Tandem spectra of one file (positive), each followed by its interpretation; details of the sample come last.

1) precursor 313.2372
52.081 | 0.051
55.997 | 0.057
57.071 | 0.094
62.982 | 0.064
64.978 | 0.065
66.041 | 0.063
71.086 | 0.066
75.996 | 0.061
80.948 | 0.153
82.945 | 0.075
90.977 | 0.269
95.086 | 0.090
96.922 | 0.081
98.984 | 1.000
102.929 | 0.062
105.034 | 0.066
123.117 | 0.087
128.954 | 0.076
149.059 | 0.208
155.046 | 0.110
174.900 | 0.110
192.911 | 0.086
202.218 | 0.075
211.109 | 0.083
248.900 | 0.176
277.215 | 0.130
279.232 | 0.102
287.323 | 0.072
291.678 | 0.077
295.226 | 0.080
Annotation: C18H33O4+; most likely C18H32O4 as [M+H]+. No structure assigned. Some main peaks are unassigned, so the spectrum may be mixed. Retention 5.2 min.

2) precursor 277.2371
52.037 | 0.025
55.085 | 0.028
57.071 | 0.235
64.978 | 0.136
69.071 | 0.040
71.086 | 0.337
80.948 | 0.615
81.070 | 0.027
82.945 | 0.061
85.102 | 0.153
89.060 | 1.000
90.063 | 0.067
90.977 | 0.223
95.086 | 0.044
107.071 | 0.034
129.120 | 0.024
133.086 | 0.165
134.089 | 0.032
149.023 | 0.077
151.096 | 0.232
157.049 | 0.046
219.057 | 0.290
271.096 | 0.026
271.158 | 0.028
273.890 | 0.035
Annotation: Tentatively 2-[2-(2-nonoxyethoxy)ethoxy]ethanol, CCCCCCCCCOCCOCCOCCO (C15H32O4, [M+H]+). Class: Organooxygen compounds. Confidence 0.70. Retention 5.0 min.
Peak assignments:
  57.071 = C4H9+
  69.071 = C5H9+
  71.086 = C5H11+
  85.102 = C6H13+ (loss of C9H20O4)
  95.086 = C7H11+ (loss of C8H22O4)
  151.096 = C6H15O4+ (loss of C9H18)
Candidates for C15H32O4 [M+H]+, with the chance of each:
  2-[2-(2-nonoxyethoxy)ethoxy]ethanol, CCCCCCCCCOCCOCCOCCO (70%)
  something else (30%)

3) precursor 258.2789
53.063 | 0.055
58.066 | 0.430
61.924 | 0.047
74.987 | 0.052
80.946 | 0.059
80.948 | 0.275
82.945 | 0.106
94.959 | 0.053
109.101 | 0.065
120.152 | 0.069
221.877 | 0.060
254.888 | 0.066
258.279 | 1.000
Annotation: Ion formula probably C16H36NO+. Retention 5.3 min.

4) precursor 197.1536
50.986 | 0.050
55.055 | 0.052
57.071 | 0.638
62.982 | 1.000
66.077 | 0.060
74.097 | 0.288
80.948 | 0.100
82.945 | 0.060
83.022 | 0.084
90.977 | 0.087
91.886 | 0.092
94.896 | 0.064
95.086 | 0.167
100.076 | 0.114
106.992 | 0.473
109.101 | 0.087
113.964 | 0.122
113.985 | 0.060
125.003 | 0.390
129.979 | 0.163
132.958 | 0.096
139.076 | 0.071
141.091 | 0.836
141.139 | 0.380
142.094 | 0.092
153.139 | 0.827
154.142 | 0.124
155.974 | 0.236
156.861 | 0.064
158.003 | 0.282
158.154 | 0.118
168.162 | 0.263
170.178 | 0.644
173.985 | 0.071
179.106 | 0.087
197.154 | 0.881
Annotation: Ion formula probably C12H21O2+. Some main peaks are unassigned, so the spectrum may be mixed. Retention 5.0 min.

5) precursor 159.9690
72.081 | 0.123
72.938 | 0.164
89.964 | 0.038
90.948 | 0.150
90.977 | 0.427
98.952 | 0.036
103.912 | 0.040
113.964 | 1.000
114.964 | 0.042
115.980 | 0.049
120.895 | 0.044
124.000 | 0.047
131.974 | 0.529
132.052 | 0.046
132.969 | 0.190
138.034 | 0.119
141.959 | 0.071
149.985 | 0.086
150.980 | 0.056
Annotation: Likely inorganic or metal-containing ion. Confidence 0.80. Retention 5.2 min.

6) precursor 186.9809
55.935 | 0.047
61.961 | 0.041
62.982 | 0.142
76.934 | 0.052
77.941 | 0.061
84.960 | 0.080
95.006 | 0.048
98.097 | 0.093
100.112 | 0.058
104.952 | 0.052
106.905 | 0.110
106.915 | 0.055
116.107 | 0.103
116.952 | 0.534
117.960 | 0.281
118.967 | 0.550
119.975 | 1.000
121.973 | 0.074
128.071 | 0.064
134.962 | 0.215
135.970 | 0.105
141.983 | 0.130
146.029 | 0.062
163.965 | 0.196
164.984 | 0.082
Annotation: Likely inorganic or metal-containing ion. Confidence 0.80. Retention 5.2 min.

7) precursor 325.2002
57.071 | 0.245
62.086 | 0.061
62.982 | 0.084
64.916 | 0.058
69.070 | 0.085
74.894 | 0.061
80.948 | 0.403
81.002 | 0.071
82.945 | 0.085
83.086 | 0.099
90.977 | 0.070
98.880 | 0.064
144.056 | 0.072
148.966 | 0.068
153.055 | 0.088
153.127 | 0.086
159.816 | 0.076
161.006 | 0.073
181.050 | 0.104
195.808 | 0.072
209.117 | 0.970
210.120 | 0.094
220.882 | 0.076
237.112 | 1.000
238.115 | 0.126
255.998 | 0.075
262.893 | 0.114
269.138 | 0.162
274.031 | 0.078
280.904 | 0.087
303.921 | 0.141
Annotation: C18H29O5+; most likely C18H28O5 as [M+H]+. No structure assigned. A better scan would help confirm this. Confidence 0.78. Retention 5.2 min.
Peak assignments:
  57.071 = C4H9+
  69.070 = C5H9+
  83.086 = C6H11+
  153.055 = C8H9O3+ (loss of C10H20O2)
  153.127 = C10H17O+ (loss of C8H12O4)
  181.050 = C9H9O4+ (loss of C9H20O)
  209.117 = C12H17O3+ (loss of C6H12O2)
  237.112 = C13H17O4+ (loss of C5H12O)
  269.138 = C14H21O5+ (loss of C4H8)

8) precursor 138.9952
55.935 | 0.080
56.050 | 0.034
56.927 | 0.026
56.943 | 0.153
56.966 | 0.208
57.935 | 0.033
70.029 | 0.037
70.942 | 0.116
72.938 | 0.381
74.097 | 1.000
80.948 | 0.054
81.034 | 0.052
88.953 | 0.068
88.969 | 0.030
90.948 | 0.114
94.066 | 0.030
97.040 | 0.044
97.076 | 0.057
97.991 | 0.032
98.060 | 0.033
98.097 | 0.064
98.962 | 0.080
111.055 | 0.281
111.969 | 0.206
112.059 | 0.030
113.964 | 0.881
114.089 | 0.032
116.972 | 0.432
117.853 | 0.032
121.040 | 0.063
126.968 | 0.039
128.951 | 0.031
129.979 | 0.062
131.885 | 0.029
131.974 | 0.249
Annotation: Likely inorganic or metal-containing ion. Confidence 0.80. Retention 5.0 min.

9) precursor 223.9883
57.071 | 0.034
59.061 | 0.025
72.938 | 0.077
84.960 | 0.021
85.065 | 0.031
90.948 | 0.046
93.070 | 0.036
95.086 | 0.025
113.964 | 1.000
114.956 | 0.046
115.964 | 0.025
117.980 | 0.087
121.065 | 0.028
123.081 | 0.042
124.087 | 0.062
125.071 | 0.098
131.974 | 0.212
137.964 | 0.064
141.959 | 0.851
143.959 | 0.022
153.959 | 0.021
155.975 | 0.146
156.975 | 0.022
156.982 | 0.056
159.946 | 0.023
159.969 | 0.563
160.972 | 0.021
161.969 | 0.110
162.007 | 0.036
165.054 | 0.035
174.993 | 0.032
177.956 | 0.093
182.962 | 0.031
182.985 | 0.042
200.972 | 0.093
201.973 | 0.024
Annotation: Likely inorganic or metal-containing ion. Confidence 0.80. Retention 5.0 min.

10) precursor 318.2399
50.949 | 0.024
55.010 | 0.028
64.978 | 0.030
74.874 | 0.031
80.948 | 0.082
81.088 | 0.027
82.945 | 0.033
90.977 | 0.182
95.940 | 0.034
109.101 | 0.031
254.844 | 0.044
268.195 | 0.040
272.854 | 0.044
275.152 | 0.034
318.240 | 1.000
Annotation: Ion formula C18H33NNaO2+; adduct and structure open. This ion alone may not settle the call. Retention 5.2 min.

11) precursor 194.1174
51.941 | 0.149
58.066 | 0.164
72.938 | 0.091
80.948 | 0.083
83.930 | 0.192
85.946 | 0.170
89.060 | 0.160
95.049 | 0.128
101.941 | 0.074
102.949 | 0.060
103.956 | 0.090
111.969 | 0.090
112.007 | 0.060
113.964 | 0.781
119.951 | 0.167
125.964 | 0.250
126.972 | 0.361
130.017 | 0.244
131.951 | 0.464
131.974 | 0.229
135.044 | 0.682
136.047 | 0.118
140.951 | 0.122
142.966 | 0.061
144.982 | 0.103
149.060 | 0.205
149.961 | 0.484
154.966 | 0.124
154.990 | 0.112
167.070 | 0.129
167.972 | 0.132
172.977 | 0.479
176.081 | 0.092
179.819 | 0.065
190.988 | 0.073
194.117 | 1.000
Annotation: Ion formula probably C11H16NO2+. A better scan would help confirm this. Some main peaks are unassigned, so the spectrum may be mixed. Retention 5.0 min.

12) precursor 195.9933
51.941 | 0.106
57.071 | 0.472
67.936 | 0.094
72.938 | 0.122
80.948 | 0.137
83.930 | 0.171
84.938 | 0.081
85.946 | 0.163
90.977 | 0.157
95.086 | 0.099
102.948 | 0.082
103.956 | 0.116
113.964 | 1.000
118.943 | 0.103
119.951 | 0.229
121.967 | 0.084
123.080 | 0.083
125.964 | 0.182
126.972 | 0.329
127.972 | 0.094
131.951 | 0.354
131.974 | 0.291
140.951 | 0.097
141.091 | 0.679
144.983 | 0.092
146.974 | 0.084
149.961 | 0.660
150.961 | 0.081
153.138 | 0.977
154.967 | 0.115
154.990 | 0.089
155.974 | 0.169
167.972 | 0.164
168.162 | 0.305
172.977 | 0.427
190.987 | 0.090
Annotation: Likely inorganic or metal-containing ion. Confidence 0.80. Retention 4.9 min.

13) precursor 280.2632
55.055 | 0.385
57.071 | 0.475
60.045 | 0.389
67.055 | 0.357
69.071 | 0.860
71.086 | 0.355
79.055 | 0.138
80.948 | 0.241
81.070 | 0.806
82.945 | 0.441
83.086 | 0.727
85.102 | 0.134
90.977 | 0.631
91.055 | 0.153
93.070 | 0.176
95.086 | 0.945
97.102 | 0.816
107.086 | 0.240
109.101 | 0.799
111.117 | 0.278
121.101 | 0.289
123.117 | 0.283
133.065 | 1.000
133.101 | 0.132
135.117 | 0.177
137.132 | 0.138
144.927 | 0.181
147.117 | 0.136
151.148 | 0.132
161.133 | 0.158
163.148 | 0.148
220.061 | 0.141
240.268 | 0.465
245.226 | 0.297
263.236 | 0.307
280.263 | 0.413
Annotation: Ion formula C18H34NO+; adduct and structure open. Confidence 1.00. Retention 5.0 min.
Peak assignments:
  55.055 = C4H7+
  57.071 = C4H9+
  60.045 = C2H6NO+
  67.055 = C5H7+
  69.071 = C5H9+
  71.086 = C5H11+
  79.055 = C6H7+
  81.070 = C6H9+ (loss of C12H25NO)
  83.086 = C6H11+ (loss of C12H23NO)
  85.102 = C6H13+ (loss of C12H21NO)
  91.055 = C7H7+ (loss of C11H27NO)
  93.070 = C7H9+ (loss of C11H25NO)
  95.086 = C7H11+ (loss of C11H23NO)
  97.102 = C7H13+ (loss of C11H21NO)
  107.086 = C8H11+ (loss of C10H23NO)
  109.101 = C8H13+ (loss of C10H21NO)
  111.117 = C8H15+ (loss of C10H19NO)
  121.101 = C9H13+ (loss of C9H21NO)
  123.117 = C9H15+ (loss of C9H19NO)
  133.101 = C10H13+ (loss of C8H21NO)
  135.117 = C10H15+ (loss of C8H19NO)
  137.132 = C10H17+ (loss of C8H17NO)
  147.117 = C11H15+ (loss of C7H19NO)
  151.148 = C11H19+ (loss of C7H15NO)
  163.148 = C12H19+ (loss of C6H15NO)
  245.226 = C18H29+ (loss of H2O + NH3)
  263.236 = C18H31O+ (loss of NH3)
  280.263 = C18H34NO+ precursor

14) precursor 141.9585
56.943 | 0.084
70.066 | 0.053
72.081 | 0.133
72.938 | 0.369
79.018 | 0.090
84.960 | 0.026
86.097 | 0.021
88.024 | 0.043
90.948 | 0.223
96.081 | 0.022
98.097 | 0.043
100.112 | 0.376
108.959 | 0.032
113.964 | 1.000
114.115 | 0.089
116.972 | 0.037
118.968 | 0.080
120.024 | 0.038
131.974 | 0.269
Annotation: Likely inorganic or metal-containing ion. Confidence 0.80. Retention 5.0 min.

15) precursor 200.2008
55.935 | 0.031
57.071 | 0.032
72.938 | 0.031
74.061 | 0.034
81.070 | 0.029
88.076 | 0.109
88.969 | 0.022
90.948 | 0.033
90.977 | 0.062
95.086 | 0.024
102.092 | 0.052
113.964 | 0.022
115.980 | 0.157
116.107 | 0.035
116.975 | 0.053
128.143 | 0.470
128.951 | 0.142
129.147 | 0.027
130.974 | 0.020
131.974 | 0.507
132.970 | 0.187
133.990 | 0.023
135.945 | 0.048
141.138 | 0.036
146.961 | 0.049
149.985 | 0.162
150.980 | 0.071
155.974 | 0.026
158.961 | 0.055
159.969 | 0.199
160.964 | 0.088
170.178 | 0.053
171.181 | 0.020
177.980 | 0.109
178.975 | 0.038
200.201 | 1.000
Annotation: Ion formula C12H26NO+; adduct and structure open. A better scan would help confirm this. Retention 5.1 min.

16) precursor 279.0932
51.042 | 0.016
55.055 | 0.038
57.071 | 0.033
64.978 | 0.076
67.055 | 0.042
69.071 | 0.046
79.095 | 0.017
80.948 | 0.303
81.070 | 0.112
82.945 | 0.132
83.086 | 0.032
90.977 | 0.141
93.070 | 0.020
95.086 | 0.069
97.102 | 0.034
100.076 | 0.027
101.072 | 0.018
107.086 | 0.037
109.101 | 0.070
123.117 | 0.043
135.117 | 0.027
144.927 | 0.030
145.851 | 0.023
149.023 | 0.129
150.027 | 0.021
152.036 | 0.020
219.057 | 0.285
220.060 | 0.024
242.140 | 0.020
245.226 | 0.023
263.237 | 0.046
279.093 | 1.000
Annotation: Ion formula C18H16OP+; adduct and structure open. Retention 5.2 min.

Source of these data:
Sample origin: Homo sapiens
Mass spectrometer: Q Exactive
Sample metadata: material: blood plasma
Study: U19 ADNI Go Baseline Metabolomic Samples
